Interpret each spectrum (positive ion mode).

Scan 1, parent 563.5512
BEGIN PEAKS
55.055[100] [C4H7+]
81.071[77] [C6H9+]
95.086[62] [C7H11+]
93.070[34] [C7H9+]
109.102[31] [C8H13+]
79.055[22] [C6H7+]
END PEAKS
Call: Tentatively the lipid FA 18:1 amide (C18H35NO, [2M+H]+). This ion alone may not settle the call.

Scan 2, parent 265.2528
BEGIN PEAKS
95.086[100] [C7H11+]
67.055[70] [C5H7+]
109.101[47] [C8H13+]
79.055[31] [C6H7+]
163.149[16] [C12H19+]
191.180[9] [C14H23+]
END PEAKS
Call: Ion formula probably C18H33O+.

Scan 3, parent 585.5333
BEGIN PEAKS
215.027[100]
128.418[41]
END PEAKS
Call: Composition C36H70N2NaO2+; not identified further. This ion alone may not settle the call. Some main peaks are unassigned, so the spectrum may be mixed.

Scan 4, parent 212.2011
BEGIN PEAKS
55.055[100] [C4H7+]
121.101[43]
95.086[38] [C7H11+]
114.092[23] [C6H12NO+]
END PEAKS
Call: C13H26NO+; most likely C13H25NO as [M+H]+. No structure assigned.

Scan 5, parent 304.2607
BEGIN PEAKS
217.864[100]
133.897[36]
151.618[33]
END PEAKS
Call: Composition C18H35NNaO+; not identified further. This ion alone may not settle the call. Some main peaks are unassigned, so the spectrum may be mixed.

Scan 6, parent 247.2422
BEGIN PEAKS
135.117[100] [C10H15+]
107.086[75] [C8H11+]
69.070[34] [C5H9+]
91.055[13] [C7H7+]
191.180[13] [C14H23+]
151.148[7] [C11H19+]
END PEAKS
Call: Ion formula probably C18H31+.

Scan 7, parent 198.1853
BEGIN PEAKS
163.148[100] [C12H19+]
81.071[65] [C6H9+]
181.158[62] [C12H21O+]
97.065[57] [C6H9O+]
156.174[36] [C10H22N+]
END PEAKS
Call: C12H24NO+; most likely C12H23NO as [M+H]+. No structure assigned.

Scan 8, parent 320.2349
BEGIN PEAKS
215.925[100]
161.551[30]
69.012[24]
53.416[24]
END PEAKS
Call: Composition C18H35KNO+; not identified further. This ion alone may not settle the call. Some main peaks are unassigned, so the spectrum may be mixed.

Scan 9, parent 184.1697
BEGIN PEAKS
83.086[100] [C6H11+]
149.133[80] [C11H17+]
100.076[28] [C5H10NO+]
67.055[17] [C5H7+]
147.989[11]
END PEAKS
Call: Composition C11H22NO+; not identified further.
Structure candidates, most likely first: 11-aminoundecanoicacid, NCCCCCCCCCCC(=O)O as [M+H-H2O]+: 0.26 | NC1C(O)CCC1C1CCCCC1 as [M+H]+ (in silico): 0.03 | something else: 0.71

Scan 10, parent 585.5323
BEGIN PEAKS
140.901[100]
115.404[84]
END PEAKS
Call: Composition C36H70N2NaO2+; not identified further. This ion alone may not settle the call. Some main peaks are unassigned, so the spectrum may be mixed.

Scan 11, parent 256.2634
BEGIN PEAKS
71.086[100] [C5H11+]
97.101[25] [C7H13+]
83.086[24] [C6H11+]
END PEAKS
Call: Composition C16H34NO+; not identified further.

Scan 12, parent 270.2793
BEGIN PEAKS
88.076[100] [C4H10NO+]
145.028[37]
243.066[24]
END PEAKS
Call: Composition C17H36NO+; not identified further.

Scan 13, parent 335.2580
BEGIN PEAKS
67.055[100] [C5H7+]
93.070[41] [C7H9+]
57.034[21] [C3H5O+]
END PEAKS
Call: Composition C21H35O3+; not identified further.

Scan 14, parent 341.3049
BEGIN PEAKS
57.034[100] [C3H5O+]
81.070[70] [C6H9+]
67.055[54] [C5H7+]
83.086[51] [C6H11+]
END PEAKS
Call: Ion formula probably C21H41O3+.
Structure candidates for C21H40O3 [M+H]+, most likely first: Glycidyl stearate, CCCCCCCCCCCCCCCCCC(=O)OCC1CO1: 0.26 | 3-(13-cyclopent-2-en-1-yltridecoxy)propane-1,2-diol, OCC(O)COCCCCCCCCCCCCCC1C=CCC1: 0.06 | (2-heptadec-8-enyl-1,3-dioxolan-4-yl)methanol, CCCCCCCCC=CCCCCCCCC1OCC(CO)O1: 0.04 | something else: 0.64

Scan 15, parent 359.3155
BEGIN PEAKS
85.102[100] [C6H13+]
81.070[88] [C6H9+]
55.055[27] [C4H7+]
217.202[17]
301.072[17]
END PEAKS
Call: Ion formula probably C21H43O4+.
